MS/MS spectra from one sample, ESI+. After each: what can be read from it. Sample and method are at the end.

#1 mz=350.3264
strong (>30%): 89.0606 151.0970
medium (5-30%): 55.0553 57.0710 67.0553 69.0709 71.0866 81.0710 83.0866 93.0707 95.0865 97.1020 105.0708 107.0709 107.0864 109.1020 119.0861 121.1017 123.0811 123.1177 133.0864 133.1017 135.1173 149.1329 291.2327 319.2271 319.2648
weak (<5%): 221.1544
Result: [M+NH4]+ of C19H40O4; a weak lead is 2-[2-(2-tridecoxyethoxy)ethoxy]ethanol, CCCCCCCCCCCCCOCCOCCOCCO or something close to it. Retention time: 827 s.
Possible structures for C19H40O4 [M+NH4]+ (probability): 2-[2-(2-tridecoxyethoxy)ethoxy]ethanol, CCCCCCCCCCCCCOCCOCCOCCO, p=20%; 2-[2-(2-tridecan-2-yloxyethoxy)ethoxy]ethanol, CCCCCCCCCCCC(C)OCCOCCOCCO, p=5%; 2-[2-[2-(11-methyldodecoxy)ethoxy]ethoxy]ethanol, CC(C)CCCCCCCCCCOCCOCCOCCO, p=4%; other, p=71%
Peak formulas, by exact mass: 55.0553: C4H7+; 57.0710: C4H9+; 67.0553: C5H7+; 69.0709: C5H9+; 71.0866: C5H11+; 81.0710: C6H9+; 83.0866: C6H11+; 93.0707: C7H9+; 95.0865: C7H11+; 97.1020: C7H13+; 105.0708: C8H9+; 107.0709: C4H11O3+; 107.0864: C8H11+; 109.1020: C8H13+; 119.0861: C9H11+; 123.1177: C9H15+; 135.1173: C10H15+; 149.1329: C11H17+; 151.0970: C6H15O4+

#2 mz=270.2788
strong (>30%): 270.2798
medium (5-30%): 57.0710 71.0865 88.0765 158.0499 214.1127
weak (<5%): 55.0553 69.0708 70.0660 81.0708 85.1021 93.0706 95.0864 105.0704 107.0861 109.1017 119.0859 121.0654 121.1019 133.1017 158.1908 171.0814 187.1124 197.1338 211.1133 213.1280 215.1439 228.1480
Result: Small ions: 158.1908 C10H24N+, 88.0765 C4H10NO+, 85.1021 C6H13+, 71.0865 C5H11+, 70.0660 C4H8N+, 69.0708 C5H9+, 57.0710 C4H9+, 55.0553 C4H7+. Retention time: 858 s.

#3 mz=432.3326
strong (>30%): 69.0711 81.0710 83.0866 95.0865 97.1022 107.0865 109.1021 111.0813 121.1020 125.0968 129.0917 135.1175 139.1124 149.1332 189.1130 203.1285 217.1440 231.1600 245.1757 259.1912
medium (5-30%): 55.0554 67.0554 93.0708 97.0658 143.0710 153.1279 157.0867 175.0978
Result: Likely formula C23H42O6 ([M+NH4]+, ion C23H46NO6+). Retention time: 832 s.
Peak formulas, by exact mass: 55.0554: C4H7+; 67.0554: C5H7+; 69.0711: C5H9+; 81.0710: C6H9+; 83.0866: C6H11+; 93.0708: C7H9+; 95.0865: C7H11+; 97.0658: C6H9O+; 97.1022: C7H13+; 107.0865: C8H11+; 109.1021: C8H13+; 111.0813: C7H11O+; 125.0968: C8H13O+; 129.0917: C7H13O2+; 135.1175: C10H15+; 139.1124: C9H15O+; 143.0710: C7H11O3+; 149.1332: C11H17+; 153.1279: C10H17O+; 157.0867: C8H13O3+; 175.0978: C8H15O4+; 189.1130: C9H17O4+; 203.1285: C10H19O4+; 231.1600: C12H23O4+; 245.1757: C13H25O4+; 259.1912: C14H27O4+

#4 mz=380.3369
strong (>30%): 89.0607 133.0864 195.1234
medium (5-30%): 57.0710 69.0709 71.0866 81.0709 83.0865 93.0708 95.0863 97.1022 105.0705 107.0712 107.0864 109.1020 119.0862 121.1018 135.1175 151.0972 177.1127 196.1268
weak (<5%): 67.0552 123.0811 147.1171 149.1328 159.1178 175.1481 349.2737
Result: [M+NH4]+ of C20H42O5; probably 3,6,9,12-Tetraoxatetracosan-1-ol, CCCCCCCCCCCCOCCOCCOCCOCCO or a near isomer. Retention time: 827 s.
Possible structures for C20H42O5 [M+NH4]+ (probability): 3,6,9,12-Tetraoxatetracosan-1-ol, CCCCCCCCCCCCOCCOCCOCCOCCO, p=33%; 2-[2-[2-(2-dodecan-2-yloxyethoxy)ethoxy]ethoxy]ethanol, CCCCCCCCCCC(C)OCCOCCOCCOCCO, p=9%; 2-[2-[2-(2-dodecan-3-yloxyethoxy)ethoxy]ethoxy]ethanol, CCCCCCCCCC(CC)OCCOCCOCCOCCO, p=6%; other, p=52%
Peak formulas, by exact mass: 57.0710: C4H9+; 67.0552: C5H7+; 69.0709: C5H9+; 71.0866: C5H11+; 81.0709: C6H9+; 83.0865: C6H11+; 93.0708: C7H9+; 95.0863: C7H11+; 97.1022: C7H13+; 105.0705: C8H9+; 107.0712: C4H11O3+; 107.0864: C8H11+; 109.1020: C8H13+; 119.0862: C9H11+; 135.1175: C10H15+; 147.1171: C11H15+; 151.0972: C6H15O4+; 195.1234: C8H19O5+

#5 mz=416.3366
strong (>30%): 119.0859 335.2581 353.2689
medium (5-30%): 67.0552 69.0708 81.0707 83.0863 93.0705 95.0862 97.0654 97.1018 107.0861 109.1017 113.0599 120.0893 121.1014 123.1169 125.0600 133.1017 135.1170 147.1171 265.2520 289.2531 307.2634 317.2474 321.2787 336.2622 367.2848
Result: Likely formula C23H42O5 ([M+NH4]+, ion C23H46NO5+). Retention time: 841 s.

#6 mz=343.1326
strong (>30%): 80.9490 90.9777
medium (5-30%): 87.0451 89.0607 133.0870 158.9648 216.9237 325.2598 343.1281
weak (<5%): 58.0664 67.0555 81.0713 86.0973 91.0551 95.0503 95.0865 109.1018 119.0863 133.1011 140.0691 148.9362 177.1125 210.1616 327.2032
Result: Small ions: 89.0607 C4H9O2+, 87.0451 C4H7O2+. Retention time: 877 s.

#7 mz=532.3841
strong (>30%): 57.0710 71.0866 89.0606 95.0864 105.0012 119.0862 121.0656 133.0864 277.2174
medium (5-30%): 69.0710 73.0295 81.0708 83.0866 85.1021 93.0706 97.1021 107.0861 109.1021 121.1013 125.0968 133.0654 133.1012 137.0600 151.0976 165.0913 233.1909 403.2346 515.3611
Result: Ranked ion formulas (unconfirmed): C28H54NO8+ (score 0.16, explains 88%). Losses from the precursor: NH3 to 515.3611. Small ions: 119.0862 C9H11+, 109.1021 C8H13+, 107.0861 C8H11+, 97.1021 C7H13+, 95.0864 C7H11+, 93.0706 C7H9+, 89.0606 C4H9O2+, 85.1021 C6H13+, 83.0866 C6H11+, 81.0708 C6H9+, 73.0295 C3H5O2+, 71.0866 C5H11+, 69.0710 C5H9+, 57.0710 C4H9+. Possible markers: 89.0606 (polyethylene glycol unit). Retention time: 830 s.

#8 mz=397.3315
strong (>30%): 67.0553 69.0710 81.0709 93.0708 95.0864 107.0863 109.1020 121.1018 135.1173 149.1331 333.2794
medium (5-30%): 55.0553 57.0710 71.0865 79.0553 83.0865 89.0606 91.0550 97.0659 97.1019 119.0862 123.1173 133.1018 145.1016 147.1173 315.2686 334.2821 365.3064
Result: Losses from the precursor: CH4O to 365.3064. Small ions: 149.1331 C11H17+, 147.1173 C11H15+, 135.1173 C10H15+, 123.1173 C9H15+, 119.0862 C9H11+, 109.1020 C8H13+, 107.0863 C8H11+, 97.1019 C7H13+, 97.0659 C6H9O+, 95.0864 C7H11+, 93.0708 C7H9+, 91.0550 C7H7+, 89.0606 C4H9O2+, 83.0865 C6H11+, 81.0709 C6H9+, 79.0553 C6H7+, 71.0865 C5H11+, 69.0710 C5H9+, 67.0553 C5H7+, 57.0710 C4H9+, 55.0553 C4H7+. Possible markers: 89.0606 (polyethylene glycol unit). Retention time: 822 s.

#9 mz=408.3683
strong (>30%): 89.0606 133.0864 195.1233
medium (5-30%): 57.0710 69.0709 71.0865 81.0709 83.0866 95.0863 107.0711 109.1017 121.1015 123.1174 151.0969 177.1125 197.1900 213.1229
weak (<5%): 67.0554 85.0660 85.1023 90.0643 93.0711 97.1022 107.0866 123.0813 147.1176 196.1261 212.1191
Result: [M+NH4]+ of C22H46O5; a weak lead is 2-[2-[2-(2-tetradecoxyethoxy)ethoxy]ethoxy]ethanol, CCCCCCCCCCCCCCOCCOCCOCCOCCO or something close to it. Retention time: 857 s.
Possible structures for C22H46O5 [M+NH4]+ (probability): 2-[2-[2-(2-tetradecoxyethoxy)ethoxy]ethoxy]ethanol, CCCCCCCCCCCCCCOCCOCCOCCOCCO, p=65%; other, p=35%
Peak formulas, by exact mass: 57.0710: C4H9+; 69.0709: C5H9+; 71.0865: C5H11+; 81.0709: C6H9+; 83.0866: C6H11+; 85.1023: C6H13+; 95.0863: C7H11+; 107.0711: C4H11O3+; 109.1017: C8H13+; 123.1174: C9H15+; 151.0969: C6H15O4+; 195.1233: C8H19O5+

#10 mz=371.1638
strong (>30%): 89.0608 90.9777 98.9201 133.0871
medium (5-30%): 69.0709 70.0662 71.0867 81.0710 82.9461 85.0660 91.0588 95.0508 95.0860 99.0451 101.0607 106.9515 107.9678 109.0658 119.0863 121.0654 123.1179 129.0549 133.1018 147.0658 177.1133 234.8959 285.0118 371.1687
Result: Small ions: 123.1179 C9H15+, 119.0863 C9H11+, 109.0658 C7H9O+, 101.0607 C5H9O2+, 99.0451 C5H7O2+, 95.0860 C7H11+, 89.0608 C4H9O2+, 85.0660 C5H9O+, 81.0710 C6H9+, 71.0867 C5H11+, 70.0662 C4H8N+, 69.0709 C5H9+. Possible markers: 89.0608 (polyethylene glycol unit). Retention time: 878 s.

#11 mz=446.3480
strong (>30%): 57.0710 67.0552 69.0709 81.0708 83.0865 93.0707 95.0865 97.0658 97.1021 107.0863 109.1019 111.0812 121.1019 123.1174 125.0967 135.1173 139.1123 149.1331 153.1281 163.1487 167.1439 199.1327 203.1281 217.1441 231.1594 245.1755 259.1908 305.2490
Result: Likely formula C24H44O6 ([M+NH4]+, ion C24H48NO6+). Class: Fatty Acyls. Retention time: 862 s.
Peak formulas, by exact mass: 57.0710: C4H9+; 67.0552: C5H7+; 69.0709: C5H9+; 81.0708: C6H9+; 83.0865: C6H11+; 93.0707: C7H9+; 95.0865: C7H11+; 97.0658: C6H9O+; 97.1021: C7H13+; 107.0863: C8H11+; 109.1019: C8H13+; 111.0812: C7H11O+; 123.1174: C9H15+; 125.0967: C8H13O+; 135.1173: C10H15+; 139.1123: C9H15O+; 149.1331: C11H17+; 153.1281: C10H17O+; 163.1487: C12H19+; 167.1439: C11H19O+; 217.1441: C11H21O4+; 245.1755: C13H25O4+

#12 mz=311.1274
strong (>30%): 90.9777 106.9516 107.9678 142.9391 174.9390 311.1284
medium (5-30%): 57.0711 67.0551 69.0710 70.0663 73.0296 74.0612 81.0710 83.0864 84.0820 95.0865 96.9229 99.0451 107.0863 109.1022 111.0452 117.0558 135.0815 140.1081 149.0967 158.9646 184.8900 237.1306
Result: Small ions: 140.1081 C8H14NO+, 117.0558 C5H9O3+, 111.0452 C6H7O2+, 109.1022 C8H13+, 107.0863 C8H11+, 99.0451 C5H7O2+, 95.0865 C7H11+, 84.0820 C5H10N+, 83.0864 C6H11+, 81.0710 C6H9+, 74.0612 C3H8NO+, 73.0296 C3H5O2+, 70.0663 C4H8N+, 69.0710 C5H9+, 67.0551 C5H7+, 57.0711 C4H9+. Possible markers: 70.0663 (proline immonium). Retention time: 878 s.

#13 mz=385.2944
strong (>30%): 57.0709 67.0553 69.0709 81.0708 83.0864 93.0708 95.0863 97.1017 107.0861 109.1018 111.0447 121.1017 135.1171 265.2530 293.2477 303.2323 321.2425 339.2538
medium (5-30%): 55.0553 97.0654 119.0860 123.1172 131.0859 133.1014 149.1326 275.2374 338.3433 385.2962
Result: Composition C22H41O5+; not identified further. Retention time: 821 s.
Peak formulas, by exact mass: 55.0553: C4H7+; 57.0709: C4H9+; 67.0553: C5H7+; 69.0709: C5H9+; 81.0708: C6H9+; 83.0864: C6H11+; 93.0708: C7H9+; 95.0863: C7H11+; 97.0654: C6H9O+; 97.1017: C7H13+; 107.0861: C8H11+; 109.1018: C8H13+; 111.0447: C6H7O2+; 119.0860: C9H11+; 123.1172: C9H15+; 131.0859: C10H11+; 135.1171: C10H15+; 385.2962: C22H41O5+ precursor

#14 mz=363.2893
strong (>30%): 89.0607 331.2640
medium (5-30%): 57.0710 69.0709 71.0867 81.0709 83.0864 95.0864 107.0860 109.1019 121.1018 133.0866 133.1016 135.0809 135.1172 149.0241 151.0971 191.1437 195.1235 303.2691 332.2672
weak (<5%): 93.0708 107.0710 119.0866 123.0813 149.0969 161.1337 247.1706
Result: Composition C23H39O3+; not identified further. Retention time: 859 s.

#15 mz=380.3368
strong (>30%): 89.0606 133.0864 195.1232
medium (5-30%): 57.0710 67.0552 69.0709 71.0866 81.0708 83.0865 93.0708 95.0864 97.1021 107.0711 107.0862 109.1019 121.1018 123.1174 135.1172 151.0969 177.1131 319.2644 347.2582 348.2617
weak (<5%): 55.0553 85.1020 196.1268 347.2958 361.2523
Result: [M+NH4]+ of C20H42O5; probably 3,6,9,12-Tetraoxatetracosan-1-ol, CCCCCCCCCCCCOCCOCCOCCOCCO or a near isomer. Retention time: 861 s.
Possible structures for C20H42O5 [M+NH4]+ (probability): 3,6,9,12-Tetraoxatetracosan-1-ol, CCCCCCCCCCCCOCCOCCOCCOCCO, p=32%; 2-[2-[2-(2-dodecan-2-yloxyethoxy)ethoxy]ethoxy]ethanol, CCCCCCCCCCC(C)OCCOCCOCCOCCO, p=9%; 2-[2-[2-(2-dodecan-3-yloxyethoxy)ethoxy]ethoxy]ethanol, CCCCCCCCCC(CC)OCCOCCOCCOCCO, p=6%; other, p=53%
Peak formulas, by exact mass: 57.0710: C4H9+; 67.0552: C5H7+; 69.0709: C5H9+; 71.0866: C5H11+; 81.0708: C6H9+; 83.0865: C6H11+; 93.0708: C7H9+; 95.0864: C7H11+; 97.1021: C7H13+; 107.0711: C4H11O3+; 107.0862: C8H11+; 109.1019: C8H13+; 123.1174: C9H15+; 135.1172: C10H15+; 151.0969: C6H15O4+; 195.1232: C8H19O5+

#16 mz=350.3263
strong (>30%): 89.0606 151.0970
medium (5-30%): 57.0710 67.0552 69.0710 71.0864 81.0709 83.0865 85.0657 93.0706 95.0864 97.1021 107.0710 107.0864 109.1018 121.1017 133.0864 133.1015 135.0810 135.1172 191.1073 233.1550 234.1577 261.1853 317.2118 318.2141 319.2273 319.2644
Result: [M+NH4]+ of C19H40O4; a weak lead is 2-[2-(2-tridecoxyethoxy)ethoxy]ethanol, CCCCCCCCCCCCCOCCOCCOCCO or something close to it. Retention time: 862 s.
Possible structures for C19H40O4 [M+NH4]+ (probability): 2-[2-(2-tridecoxyethoxy)ethoxy]ethanol, CCCCCCCCCCCCCOCCOCCOCCO, p=20%; 2-[2-(2-tridecan-2-yloxyethoxy)ethoxy]ethanol, CCCCCCCCCCCC(C)OCCOCCOCCO, p=5%; 2-[2-[2-(11-methyldodecoxy)ethoxy]ethoxy]ethanol, CC(C)CCCCCCCCCCOCCOCCOCCO, p=4%; other, p=71%
Peak formulas, by exact mass: 57.0710: C4H9+; 67.0552: C5H7+; 69.0710: C5H9+; 71.0864: C5H11+; 81.0709: C6H9+; 83.0865: C6H11+; 85.0657: C5H9O+; 93.0706: C7H9+; 95.0864: C7H11+; 97.1021: C7H13+; 107.0710: C4H11O3+; 107.0864: C8H11+; 109.1018: C8H13+; 135.1172: C10H15+; 151.0970: C6H15O4+

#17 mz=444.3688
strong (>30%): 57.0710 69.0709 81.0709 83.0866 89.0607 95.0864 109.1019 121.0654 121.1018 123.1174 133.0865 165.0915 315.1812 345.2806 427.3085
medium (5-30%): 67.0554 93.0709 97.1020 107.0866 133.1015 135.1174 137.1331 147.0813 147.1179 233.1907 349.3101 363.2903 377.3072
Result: Likely formula C25H46O5 ([M+NH4]+, ion C25H50NO5+). Retention time: 829 s.
Peak formulas, by exact mass: 57.0710: C4H9+; 67.0554: C5H7+; 69.0709: C5H9+; 81.0709: C6H9+; 83.0866: C6H11+; 93.0709: C7H9+; 95.0864: C7H11+; 97.1020: C7H13+; 107.0866: C8H11+; 109.1019: C8H13+; 121.0654: C8H9O+; 123.1174: C9H15+; 135.1174: C10H15+; 137.1331: C10H17+; 147.0813: C10H11O+; 147.1179: C11H15+; 165.0915: C10H13O2+; 233.1907: C16H25O+; 345.2806: C23H37O2+; 377.3072: C24H41O3+

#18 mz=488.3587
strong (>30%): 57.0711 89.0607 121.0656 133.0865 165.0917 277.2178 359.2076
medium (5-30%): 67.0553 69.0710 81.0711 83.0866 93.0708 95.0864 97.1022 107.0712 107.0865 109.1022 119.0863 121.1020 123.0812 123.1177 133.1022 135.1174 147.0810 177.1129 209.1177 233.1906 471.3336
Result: [M+NH4]+ of C26H46O7; a weak lead is CC(C)(C)CC(C)(C)c1ccc(OCCOCCOCCOCCOCCOCCO)cc1 or something close to it. Retention time: 829 s.
Possible structures for C26H46O7 [M+NH4]+ (probability): CC(C)(C)CC(C)(C)c1ccc(OCCOCCOCCOCCOCCOCCO)cc1, p=41%; other, p=59%
Peak formulas, by exact mass: 57.0711: C4H9+; 67.0553: C5H7+; 69.0710: C5H9+; 81.0711: C6H9+; 83.0866: C6H11+; 93.0708: C7H9+; 95.0864: C7H11+; 97.1022: C7H13+; 107.0712: C4H11O3+; 107.0865: C8H11+; 109.1022: C8H13+; 119.0863: C9H11+; 121.0656: C8H9O+; 123.1177: C9H15+; 135.1174: C10H15+; 147.0810: C10H11O+; 165.0917: C10H13O2+; 359.2076: C18H31O7+; 471.3336: C26H47O7+

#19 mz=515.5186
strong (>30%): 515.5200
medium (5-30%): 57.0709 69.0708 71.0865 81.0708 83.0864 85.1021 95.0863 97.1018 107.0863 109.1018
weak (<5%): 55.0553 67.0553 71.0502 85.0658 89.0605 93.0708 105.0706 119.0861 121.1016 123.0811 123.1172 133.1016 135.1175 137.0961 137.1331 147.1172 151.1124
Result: Small ions: 147.1172 C11H15+, 137.1331 C10H17+, 135.1175 C10H15+, 123.1172 C9H15+, 119.0861 C9H11+, 109.1018 C8H13+, 107.0863 C8H11+, 105.0706 C8H9+, 97.1018 C7H13+, 95.0863 C7H11+, 93.0708 C7H9+, 89.0605 C4H9O2+, 85.1021 C6H13+, 85.0658 C5H9O+, 83.0864 C6H11+, 81.0708 C6H9+, 71.0865 C5H11+, 71.0502 C4H7O+, 69.0708 C5H9+, 67.0553 C5H7+, 57.0709 C4H9+, 55.0553 C4H7+. Possible markers: 89.0605 (polyethylene glycol unit). Retention time: 858 s.

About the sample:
Listed for the study as a whole: Synechococcus, environmental samples
Instrument: Q Exactive
This injection: method: Pos mode, MS2; material: marine DOM
Data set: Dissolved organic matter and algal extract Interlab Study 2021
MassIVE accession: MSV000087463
